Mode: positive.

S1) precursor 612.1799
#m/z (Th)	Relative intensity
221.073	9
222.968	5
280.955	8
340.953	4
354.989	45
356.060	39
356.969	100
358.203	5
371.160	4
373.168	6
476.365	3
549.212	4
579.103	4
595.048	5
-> Reads as siloxane background ion. This scan alone may not settle the call. Retention time: 29 s.

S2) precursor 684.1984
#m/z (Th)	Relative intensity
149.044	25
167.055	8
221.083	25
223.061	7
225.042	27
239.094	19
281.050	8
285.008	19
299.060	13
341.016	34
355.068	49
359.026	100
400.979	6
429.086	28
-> Reads as siloxane background ion. Retention time: 81 s.

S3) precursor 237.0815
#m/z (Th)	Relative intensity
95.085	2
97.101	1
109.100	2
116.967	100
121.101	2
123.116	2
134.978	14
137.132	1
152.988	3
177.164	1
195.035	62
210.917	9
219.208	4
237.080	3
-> Probably not a sample metabolite as such: calcium adduct ion, CaC8H21O3S+. Retention time: 105 s.

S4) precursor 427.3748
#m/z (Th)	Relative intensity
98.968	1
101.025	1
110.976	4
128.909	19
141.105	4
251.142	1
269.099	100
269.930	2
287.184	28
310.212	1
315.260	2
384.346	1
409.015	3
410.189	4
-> The ion is C26H51O4+. This scan alone may not settle the call. Some main peaks are unassigned, so the spectrum may be mixed. Retention time: 20 s.

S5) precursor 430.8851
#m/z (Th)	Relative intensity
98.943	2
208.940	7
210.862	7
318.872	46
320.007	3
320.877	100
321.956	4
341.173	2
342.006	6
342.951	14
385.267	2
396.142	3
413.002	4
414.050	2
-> Reads as inorganic or metal-containing ion. Retention time: 6 s.

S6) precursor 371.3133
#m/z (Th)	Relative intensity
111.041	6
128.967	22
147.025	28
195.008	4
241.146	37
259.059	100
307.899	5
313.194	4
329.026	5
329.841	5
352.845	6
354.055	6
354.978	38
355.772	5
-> The ion is C22H43O4+. This scan alone may not settle the call. Some main peaks are unassigned, so the spectrum may be mixed. Retention time: 32 s.

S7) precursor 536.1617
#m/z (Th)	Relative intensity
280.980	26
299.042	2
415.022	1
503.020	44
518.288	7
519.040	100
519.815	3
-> Reads as siloxane background ion. This scan alone may not settle the call. Retention time: 66 s.

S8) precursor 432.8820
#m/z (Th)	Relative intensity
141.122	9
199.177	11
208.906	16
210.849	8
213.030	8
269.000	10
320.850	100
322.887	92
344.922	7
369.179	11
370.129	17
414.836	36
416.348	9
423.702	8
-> Reads as inorganic or metal-containing ion. This scan alone may not settle the call. Retention time: 98 s.

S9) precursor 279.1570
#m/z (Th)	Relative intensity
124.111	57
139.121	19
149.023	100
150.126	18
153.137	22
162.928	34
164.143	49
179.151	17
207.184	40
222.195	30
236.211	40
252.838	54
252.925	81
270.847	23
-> Likely formula C16H22O4 ([M+H]+, ion C16H23O4+). Retention time: 77 s.

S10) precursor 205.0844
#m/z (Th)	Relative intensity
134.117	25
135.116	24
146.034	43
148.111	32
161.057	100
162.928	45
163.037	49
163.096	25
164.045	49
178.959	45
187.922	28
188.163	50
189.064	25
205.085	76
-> Unassigned. Retention time: 49 s.

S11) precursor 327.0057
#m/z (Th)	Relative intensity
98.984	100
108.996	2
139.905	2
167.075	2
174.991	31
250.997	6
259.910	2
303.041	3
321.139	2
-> Best ion formula, uncertain: C9H19Cl3O4P+. Retention time: 61 s.
Candidates for C9H18Cl3O4P [M+H]+, with the chance of each: Tris(2-chloropropyl) phosphate, CC(Cl)COP(=O)(OCC(C)Cl)OCC(C)Cl: 22% | Tris(1-chloro-2-propyl)phosphate, CC(CCl)OP(=O)(OC(C)CCl)OC(C)CCl: 17% | bis(1-chloropropan-2-yl) 2-chloropropyl phosphate, CC(Cl)COP(=O)(OC(C)CCl)OC(C)CCl: 6% | 1-chloropropan-2-yl bis(2-chloropropyl) phosphate, CC(Cl)COP(=O)(OCC(C)Cl)OC(C)CCl: 4% | Tris(3-chloropropyl) phosphate, O=P(OCCCCl)(OCCCCl)OCCCCl: 4% | none of these: 47%

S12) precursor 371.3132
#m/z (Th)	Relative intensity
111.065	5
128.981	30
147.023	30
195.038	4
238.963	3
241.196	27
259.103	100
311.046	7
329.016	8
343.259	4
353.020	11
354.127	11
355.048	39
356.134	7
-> The ion is C22H43O4+. This scan alone may not settle the call. Some main peaks are unassigned, so the spectrum may be mixed. Retention time: 93 s.

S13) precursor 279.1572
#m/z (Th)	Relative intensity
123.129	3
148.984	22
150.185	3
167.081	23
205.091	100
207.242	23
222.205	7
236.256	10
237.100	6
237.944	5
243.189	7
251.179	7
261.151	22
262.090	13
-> Best ion formula, uncertain: C16H23O4+. This scan alone may not settle the call. Some main peaks are unassigned, so the spectrum may be mixed. Retention time: 18 s.

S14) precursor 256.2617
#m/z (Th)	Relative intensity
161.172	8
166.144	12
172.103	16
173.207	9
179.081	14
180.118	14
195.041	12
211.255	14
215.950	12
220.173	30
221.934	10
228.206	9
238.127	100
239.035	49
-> Best ion formula, uncertain: C16H34NO+. Some main peaks are unassigned, so the spectrum may be mixed. Retention time: 5 s.

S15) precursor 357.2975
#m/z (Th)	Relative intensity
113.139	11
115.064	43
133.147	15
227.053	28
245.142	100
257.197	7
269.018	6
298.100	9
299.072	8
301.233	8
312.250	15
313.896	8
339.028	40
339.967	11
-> Best ion formula, uncertain: C21H41O4+. This scan alone may not settle the call. Some main peaks are unassigned, so the spectrum may be mixed. Retention time: 95 s.

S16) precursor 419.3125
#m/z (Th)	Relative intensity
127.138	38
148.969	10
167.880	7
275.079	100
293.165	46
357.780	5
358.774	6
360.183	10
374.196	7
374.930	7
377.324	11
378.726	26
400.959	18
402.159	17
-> Best ion formula, uncertain: C26H43O4+. This scan alone may not settle the call. Some main peaks are unassigned, so the spectrum may be mixed. Retention time: 80 s.

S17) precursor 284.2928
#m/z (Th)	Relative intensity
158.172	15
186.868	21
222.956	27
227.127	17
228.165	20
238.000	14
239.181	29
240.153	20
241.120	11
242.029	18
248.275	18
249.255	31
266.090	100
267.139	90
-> Best ion formula, uncertain: C18H38NO+. Some main peaks are unassigned, so the spectrum may be mixed. Retention time: 4 s.

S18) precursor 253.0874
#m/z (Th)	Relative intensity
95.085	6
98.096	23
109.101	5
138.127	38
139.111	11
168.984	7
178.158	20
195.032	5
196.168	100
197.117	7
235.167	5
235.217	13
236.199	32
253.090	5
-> Fragments with one fitting formula: 95.085 C7H11+. Retention time: 99 s.

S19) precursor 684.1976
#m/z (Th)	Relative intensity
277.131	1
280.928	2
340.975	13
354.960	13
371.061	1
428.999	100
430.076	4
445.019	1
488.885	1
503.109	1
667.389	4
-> Reads as siloxane background ion. This scan alone may not settle the call. Retention time: 23 s.

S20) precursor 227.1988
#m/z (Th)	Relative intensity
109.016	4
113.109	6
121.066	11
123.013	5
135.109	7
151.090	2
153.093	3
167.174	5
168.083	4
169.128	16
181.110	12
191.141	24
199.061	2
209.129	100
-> The ion is C14H27O2+. This scan alone may not settle the call. Some main peaks are unassigned, so the spectrum may be mixed. Retention time: 107 s.

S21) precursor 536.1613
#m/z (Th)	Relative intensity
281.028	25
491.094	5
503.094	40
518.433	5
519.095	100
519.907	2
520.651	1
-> Reads as siloxane background ion. This scan alone may not settle the call. Retention time: 9 s.

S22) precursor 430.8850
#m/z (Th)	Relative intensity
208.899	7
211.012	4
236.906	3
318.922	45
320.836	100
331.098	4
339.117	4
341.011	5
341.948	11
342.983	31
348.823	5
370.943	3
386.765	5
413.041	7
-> Reads as inorganic or metal-containing ion. Retention time: 70 s.

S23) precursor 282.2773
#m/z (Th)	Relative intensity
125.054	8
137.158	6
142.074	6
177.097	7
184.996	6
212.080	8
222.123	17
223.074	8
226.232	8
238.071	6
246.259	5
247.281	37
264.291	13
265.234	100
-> Best ion formula, uncertain: C18H36NO+. Some main peaks are unassigned, so the spectrum may be mixed. Retention time: 111 s.

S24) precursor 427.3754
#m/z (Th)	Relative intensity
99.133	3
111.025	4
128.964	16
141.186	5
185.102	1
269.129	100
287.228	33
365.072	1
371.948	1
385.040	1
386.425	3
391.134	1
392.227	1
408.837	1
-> The ion is C26H51O4+. This scan alone may not settle the call. Some main peaks are unassigned, so the spectrum may be mixed. Retention time: 85 s.

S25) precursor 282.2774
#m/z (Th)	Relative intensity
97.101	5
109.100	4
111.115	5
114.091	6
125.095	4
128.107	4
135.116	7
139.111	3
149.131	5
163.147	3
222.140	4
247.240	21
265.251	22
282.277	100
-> A weak lead: FA 18:1 amide, C18H35NO, [M+H]+. Retention time: 50 s.
Fragment ions: 97.101 C7H13+ | 109.100 C8H13+ | 111.115 C8H15+ | 114.091 C6H12NO+ | 125.095 C8H13O+ | 128.107 C7H14NO+ | 135.116 C10H15+ | 139.111 C9H15O+ | 149.131 C11H17+ | 247.240 C18H31+ loss of H2O + NH3 | 265.251 C18H33O+ loss of NH3 | 282.277 C18H36NO+ precursor

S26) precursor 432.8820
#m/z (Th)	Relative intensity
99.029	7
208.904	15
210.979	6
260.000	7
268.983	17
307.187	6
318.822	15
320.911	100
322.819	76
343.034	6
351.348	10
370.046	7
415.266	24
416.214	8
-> Reads as inorganic or metal-containing ion. This scan alone may not settle the call. Retention time: 36 s.

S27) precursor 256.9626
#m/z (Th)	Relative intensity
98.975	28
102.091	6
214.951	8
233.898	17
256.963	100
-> Reads as inorganic or metal-containing ion. Retention time: 70 s.

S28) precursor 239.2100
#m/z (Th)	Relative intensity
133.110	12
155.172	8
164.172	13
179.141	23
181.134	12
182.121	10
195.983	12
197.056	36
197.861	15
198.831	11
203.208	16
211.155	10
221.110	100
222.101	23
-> The ion is C14H27N2O+. This scan alone may not settle the call. Some main peaks are unassigned, so the spectrum may be mixed. Retention time: 53 s.

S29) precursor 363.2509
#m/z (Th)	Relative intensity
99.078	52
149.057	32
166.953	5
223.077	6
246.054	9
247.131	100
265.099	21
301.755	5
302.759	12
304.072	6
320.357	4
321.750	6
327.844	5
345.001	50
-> Best ion formula, uncertain: C22H35O4+. Some main peaks are unassigned, so the spectrum may be mixed. Retention time: 86 s.

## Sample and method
Species: Mus musculus
Material: lung
Method: LC-MS/MS lipidomics, HSS T3 column, Velos Orbitrap, positive mode
Strain: C57BL/6J
Dataset: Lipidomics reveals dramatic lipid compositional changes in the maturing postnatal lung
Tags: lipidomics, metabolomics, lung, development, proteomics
